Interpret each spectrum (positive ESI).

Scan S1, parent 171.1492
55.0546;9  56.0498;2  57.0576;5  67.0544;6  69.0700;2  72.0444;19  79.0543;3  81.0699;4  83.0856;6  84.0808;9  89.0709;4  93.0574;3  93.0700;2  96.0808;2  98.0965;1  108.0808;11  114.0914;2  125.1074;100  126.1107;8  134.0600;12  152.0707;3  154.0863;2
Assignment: C9H19N2O+; most likely C9H18N2O as [M+H]+. No structure assigned. (p = 0.80). RT 283 s.
Annotated peaks: m/z 125.1074 C7H13N2+; m/z 108.0808 C7H10N+; m/z 84.0808 C5H10N+; m/z 83.0856 C6H11+; m/z 81.0699 C6H9+; m/z 72.0444 C3H6NO+; m/z 67.0544 C5H7+; m/z 55.0546 C4H7+

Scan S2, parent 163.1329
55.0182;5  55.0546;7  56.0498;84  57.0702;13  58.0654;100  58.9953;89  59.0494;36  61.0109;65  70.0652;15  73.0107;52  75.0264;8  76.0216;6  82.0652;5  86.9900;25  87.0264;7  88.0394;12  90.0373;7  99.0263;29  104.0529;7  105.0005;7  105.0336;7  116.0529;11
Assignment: By mass alone: 59.0494 C3H7O+, 57.0702 C4H9+. No formula scored well. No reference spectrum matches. RT 274 s.

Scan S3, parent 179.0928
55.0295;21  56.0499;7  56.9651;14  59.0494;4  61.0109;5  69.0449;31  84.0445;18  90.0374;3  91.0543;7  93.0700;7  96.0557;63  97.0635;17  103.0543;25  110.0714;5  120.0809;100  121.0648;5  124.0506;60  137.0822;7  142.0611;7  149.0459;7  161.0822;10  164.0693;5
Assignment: The ion is C8H11N4O+. (p = 0.91). RT 280 s.
Annotated peaks: m/z 161.0822 C8H9N4+; m/z 149.0459 C6H5N4O+; m/z 137.0822 C6H9N4+; m/z 124.0506 C5H6N3O+; m/z 110.0714 C5H8N3+; m/z 96.0557 C4H6N3+; m/z 84.0445 C4H6NO+; m/z 69.0449 C3H5N2+; m/z 59.0494 C3H7O+; m/z 56.0499 C3H6N+; m/z 55.0295 C2H3N2+

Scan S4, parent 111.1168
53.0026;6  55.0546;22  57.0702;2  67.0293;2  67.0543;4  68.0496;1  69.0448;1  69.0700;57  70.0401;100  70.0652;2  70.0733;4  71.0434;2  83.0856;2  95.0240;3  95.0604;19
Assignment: The ion is C8H15+. Much of the strong signal is not assigned to this ion. RT 291 s.

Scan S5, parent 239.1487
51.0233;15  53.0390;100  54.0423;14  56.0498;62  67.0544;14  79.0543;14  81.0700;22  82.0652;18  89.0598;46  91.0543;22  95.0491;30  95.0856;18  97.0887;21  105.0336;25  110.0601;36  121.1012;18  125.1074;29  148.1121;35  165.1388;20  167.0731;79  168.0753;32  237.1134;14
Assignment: By mass alone: 165.1388 C10H17N2+, 125.1074 C7H13N2+, 110.0601 C6H8NO+, 89.0598 C4H9O2+, 82.0652 C5H8N+, 56.0498 C3H6N+, 53.0390 C4H5+, 51.0233 C4H3+. Commonly read as 89.0598 (polyethylene glycol unit), though other structures fit. No formula scored well. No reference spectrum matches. RT 275 s.

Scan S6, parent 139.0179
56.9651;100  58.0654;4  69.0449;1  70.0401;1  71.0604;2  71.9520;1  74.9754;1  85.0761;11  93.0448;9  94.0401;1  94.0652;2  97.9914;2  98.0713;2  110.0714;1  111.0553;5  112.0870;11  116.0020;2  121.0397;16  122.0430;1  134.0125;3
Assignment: No formula scored well. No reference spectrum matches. RT 292 s.

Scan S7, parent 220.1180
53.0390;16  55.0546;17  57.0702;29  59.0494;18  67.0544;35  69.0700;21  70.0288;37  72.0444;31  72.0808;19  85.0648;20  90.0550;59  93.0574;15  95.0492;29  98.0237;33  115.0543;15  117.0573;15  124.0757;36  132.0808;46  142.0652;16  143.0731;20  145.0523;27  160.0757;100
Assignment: The ion is C9H18NO5+. (p = 1.00). RT 282 s.
Annotated peaks: m/z 124.0757 C7H10NO+; m/z 117.0573 C8H7N+•; m/z 98.0237 C4H4NO2+; m/z 95.0492 C6H7O+; m/z 93.0574 C6H7N+•; m/z 90.0550 C3H8NO2+; m/z 85.0648 C5H9O+; m/z 72.0808 C4H10N+; m/z 72.0444 C3H6NO+; m/z 70.0288 C3H4NO+; m/z 69.0700 C5H9+; m/z 67.0544 C5H7+; m/z 59.0494 C3H7O+; m/z 57.0702 C4H9+; m/z 55.0546 C4H7+; m/z 53.0390 C4H5+

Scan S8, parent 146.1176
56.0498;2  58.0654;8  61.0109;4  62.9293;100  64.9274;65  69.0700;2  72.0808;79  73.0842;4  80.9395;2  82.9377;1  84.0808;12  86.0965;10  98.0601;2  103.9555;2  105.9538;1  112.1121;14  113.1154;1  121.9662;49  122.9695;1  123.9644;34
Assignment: The ion is C7H16NO2+. Much of the strong signal is not assigned to this ion. RT 292 s.

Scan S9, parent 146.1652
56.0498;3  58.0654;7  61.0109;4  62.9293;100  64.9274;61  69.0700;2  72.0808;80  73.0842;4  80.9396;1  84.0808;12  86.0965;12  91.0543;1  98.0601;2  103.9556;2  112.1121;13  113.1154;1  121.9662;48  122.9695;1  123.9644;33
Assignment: The ion is C7H20N3+. Much of the strong signal is not assigned to this ion. RT 290 s.

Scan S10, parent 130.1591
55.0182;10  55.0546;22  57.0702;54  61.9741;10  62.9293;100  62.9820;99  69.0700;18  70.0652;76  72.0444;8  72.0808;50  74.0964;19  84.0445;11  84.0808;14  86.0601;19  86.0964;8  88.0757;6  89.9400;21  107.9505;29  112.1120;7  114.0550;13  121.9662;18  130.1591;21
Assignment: Ion formula probably C8H20N+. Much of the strong signal is not assigned to this ion. RT 298 s.

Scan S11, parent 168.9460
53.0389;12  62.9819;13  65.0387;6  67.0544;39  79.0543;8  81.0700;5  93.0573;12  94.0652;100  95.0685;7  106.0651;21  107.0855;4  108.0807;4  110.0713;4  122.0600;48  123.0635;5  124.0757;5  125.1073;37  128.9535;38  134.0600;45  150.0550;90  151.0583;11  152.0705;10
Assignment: No formula scored well. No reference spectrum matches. RT 293 s.

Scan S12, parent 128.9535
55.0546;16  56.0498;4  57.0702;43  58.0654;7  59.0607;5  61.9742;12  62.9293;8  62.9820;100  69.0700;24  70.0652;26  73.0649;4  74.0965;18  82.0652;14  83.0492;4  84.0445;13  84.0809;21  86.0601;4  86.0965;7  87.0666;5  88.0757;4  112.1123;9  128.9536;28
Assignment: No formula scored well. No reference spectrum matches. RT 288 s.

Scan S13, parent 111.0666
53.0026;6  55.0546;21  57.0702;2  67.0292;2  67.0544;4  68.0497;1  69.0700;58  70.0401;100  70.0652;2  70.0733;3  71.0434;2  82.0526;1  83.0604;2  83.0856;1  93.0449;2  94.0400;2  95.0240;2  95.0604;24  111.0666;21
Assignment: The ion is C4H7N4+. RT 284 s.

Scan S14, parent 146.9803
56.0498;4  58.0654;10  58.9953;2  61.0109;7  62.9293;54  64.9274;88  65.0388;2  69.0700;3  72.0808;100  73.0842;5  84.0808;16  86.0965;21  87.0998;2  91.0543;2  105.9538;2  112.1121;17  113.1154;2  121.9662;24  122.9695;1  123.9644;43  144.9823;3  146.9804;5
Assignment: No formula scored well. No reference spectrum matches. RT 285 s.

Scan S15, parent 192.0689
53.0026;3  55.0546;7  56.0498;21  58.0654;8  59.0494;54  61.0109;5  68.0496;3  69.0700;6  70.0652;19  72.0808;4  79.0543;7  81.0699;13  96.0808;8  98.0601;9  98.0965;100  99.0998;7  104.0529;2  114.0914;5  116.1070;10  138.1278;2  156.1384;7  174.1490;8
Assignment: [M+H]+ of C7H13NO3S; probably N-acetyl-dl-methionine, CSCCC(NC(C)=O)C(=O)O or a near isomer. (p = 0.73). RT 297 s.
Possible structures for C7H13NO3S [M+H]+ (probability): 0.29 N-acetyl-dl-methionine, CSCCC(NC(C)=O)C(=O)O; 0.71 none of these
Annotated peaks: m/z 116.1070 C6H14NO+; m/z 114.0914 C6H12NO+; m/z 98.0965 C6H12N+; m/z 98.0601 C5H8NO+; m/z 96.0808 C6H10N+; m/z 81.0699 C6H9+; m/z 79.0543 C6H7+; m/z 70.0652 C4H8N+; m/z 69.0700 C5H9+; m/z 61.0109 C2H5S+; m/z 59.0494 C3H7O+; m/z 58.0654 C3H8N+; m/z 56.0498 C3H6N+; m/z 55.0546 C4H7+

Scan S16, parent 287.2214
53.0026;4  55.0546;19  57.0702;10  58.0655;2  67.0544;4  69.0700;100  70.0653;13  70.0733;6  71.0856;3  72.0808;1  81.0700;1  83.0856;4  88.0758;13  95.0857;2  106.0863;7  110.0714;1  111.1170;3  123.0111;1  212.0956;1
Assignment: By mass alone: 70.0653 C4H8N+, 69.0700 C5H9+, 57.0702 C4H9+, 55.0546 C4H7+. No formula scored well. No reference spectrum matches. RT 283 s.

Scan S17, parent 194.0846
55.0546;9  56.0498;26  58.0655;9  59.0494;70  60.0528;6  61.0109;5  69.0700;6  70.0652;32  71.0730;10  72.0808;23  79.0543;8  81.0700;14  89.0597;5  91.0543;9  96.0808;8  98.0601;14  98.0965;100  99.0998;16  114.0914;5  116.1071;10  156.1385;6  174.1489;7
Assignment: C7H16NO3S+; most likely C7H15NO3S as [M+H]+. No structure assigned. (p = 0.78). RT 297 s.
Annotated peaks: m/z 116.1071 C6H14NO+; m/z 114.0914 C6H12NO+; m/z 98.0965 C6H12N+; m/z 98.0601 C5H8NO+; m/z 96.0808 C6H10N+; m/z 91.0543 C7H7+; m/z 89.0597 C4H9O2+; m/z 81.0700 C6H9+; m/z 79.0543 C6H7+; m/z 72.0808 C4H10N+; m/z 70.0652 C4H8N+; m/z 69.0700 C5H9+; m/z 61.0109 C2H5S+; m/z 59.0494 C3H7O+; m/z 58.0655 C3H8N+; m/z 56.0498 C3H6N+; m/z 55.0546 C4H7+

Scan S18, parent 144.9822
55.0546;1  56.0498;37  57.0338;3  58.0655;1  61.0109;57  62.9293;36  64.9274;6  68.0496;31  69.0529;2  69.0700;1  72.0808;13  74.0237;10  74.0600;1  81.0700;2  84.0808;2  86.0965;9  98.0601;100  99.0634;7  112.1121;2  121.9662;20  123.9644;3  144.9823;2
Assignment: No formula scored well. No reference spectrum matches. RT 274 s.

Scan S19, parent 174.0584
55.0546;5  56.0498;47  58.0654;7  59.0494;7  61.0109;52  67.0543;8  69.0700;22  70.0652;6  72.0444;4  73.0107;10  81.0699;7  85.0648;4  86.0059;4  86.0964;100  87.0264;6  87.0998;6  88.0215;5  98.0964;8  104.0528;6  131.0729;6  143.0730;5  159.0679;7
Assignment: The ion is C7H12NO2S+. (p = 1.00). RT 276 s.
Possible structures for C7H13NO3S [M+H-H2O]+ (probability): 0.30 N-acetyl-dl-methionine, CSCCC(NC(C)=O)C(=O)O; 0.70 none of these
Annotated peaks: m/z 104.0528 C4H10NS+; m/z 98.0964 C6H12N+; m/z 88.0215 C3H6NS+; m/z 87.0264 C4H7S+; m/z 86.0964 C5H12N+; m/z 86.0059 C3H4NS+; m/z 81.0699 C6H9+; m/z 73.0107 C3H5S+; m/z 72.0444 C3H6NO+; m/z 70.0652 C4H8N+; m/z 69.0700 C5H9+; m/z 67.0543 C5H7+; m/z 61.0109 C2H5S+; m/z 59.0494 C3H7O+; m/z 58.0654 C3H8N+; m/z 56.0498 C3H6N+; m/z 55.0546 C4H7+

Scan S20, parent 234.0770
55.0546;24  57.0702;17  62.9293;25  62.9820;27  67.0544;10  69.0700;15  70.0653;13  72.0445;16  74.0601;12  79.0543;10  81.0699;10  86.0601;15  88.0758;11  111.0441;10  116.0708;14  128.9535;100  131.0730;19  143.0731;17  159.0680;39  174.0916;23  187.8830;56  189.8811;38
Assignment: The ion is C7H17NNaO4S+. This ion alone may not settle the call. RT 277 s.

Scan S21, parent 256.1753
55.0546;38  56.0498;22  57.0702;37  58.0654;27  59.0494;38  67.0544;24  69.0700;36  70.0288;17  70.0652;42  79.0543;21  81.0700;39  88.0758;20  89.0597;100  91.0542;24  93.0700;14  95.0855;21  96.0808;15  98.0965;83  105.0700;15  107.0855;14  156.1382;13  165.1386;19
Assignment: Ion formula probably C10H26NO6+. This spectrum alone may not be enough to confirm it. (p = 0.78). RT 276 s.
Annotated peaks: m/z 156.1382 C9H18NO+; m/z 107.0855 C8H11+; m/z 105.0700 C8H9+; m/z 95.0855 C7H11+; m/z 93.0700 C7H9+; m/z 91.0542 C7H7+; m/z 89.0597 C4H9O2+; m/z 81.0700 C6H9+; m/z 79.0543 C6H7+; m/z 69.0700 C5H9+; m/z 67.0544 C5H7+; m/z 59.0494 C3H7O+; m/z 57.0702 C4H9+; m/z 55.0546 C4H7+

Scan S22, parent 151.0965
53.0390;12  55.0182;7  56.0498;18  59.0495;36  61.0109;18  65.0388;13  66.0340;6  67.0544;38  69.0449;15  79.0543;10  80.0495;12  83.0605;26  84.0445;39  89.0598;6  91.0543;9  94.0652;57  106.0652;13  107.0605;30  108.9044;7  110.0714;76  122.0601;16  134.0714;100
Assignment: Ion formula probably C6H15O4+. This spectrum alone may not be enough to confirm it. Much of the strong signal is not assigned to this ion. RT 298 s.

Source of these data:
Organism: Escherichia coli
Acquired on: Exactive (Thermo Scientific)
Study design: Untargeted LC-MS metabolomics of Escherichia coli treated with eight antibacterial compounds, with blinded analysis to infer modes of action. An untreated control was followed over 4 h to show metabolome drift over time.
Project: MetaboLights MTBLS464 - GNPS Untargeted Metabolomics To Ascertain Antibiotic Modes of Action
